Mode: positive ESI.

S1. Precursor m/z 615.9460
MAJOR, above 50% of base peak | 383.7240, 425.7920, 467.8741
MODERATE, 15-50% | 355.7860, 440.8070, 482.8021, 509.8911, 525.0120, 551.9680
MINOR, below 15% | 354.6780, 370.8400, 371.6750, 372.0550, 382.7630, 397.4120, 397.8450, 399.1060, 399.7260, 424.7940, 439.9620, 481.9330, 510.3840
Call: Reads as inorganic or metal-containing ion. Eluted at 50.0 min.

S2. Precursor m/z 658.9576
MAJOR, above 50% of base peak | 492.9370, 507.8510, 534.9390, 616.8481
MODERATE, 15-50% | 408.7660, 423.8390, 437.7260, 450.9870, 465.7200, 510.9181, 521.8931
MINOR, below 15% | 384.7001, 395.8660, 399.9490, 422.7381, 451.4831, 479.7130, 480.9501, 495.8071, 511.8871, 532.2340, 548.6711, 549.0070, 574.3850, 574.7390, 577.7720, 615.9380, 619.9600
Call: Reads as inorganic or metal-containing ion. Eluted at 50.0 min.

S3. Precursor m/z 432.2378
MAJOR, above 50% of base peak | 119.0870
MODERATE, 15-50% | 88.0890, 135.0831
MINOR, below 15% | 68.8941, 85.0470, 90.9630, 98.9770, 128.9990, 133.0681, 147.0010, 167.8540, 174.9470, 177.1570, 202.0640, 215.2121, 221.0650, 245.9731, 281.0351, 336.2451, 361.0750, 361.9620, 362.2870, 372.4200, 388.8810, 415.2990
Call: Best ion formula, uncertain: C24H34NO6+. This ion alone may not settle the call. Eluted at 50.0 min.

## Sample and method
Source: Homo sapiens
MS platform: Orbitrap Eclipse
Material: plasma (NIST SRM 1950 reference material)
Method: MS/MS in quadrupole linear ion trap
Dataset: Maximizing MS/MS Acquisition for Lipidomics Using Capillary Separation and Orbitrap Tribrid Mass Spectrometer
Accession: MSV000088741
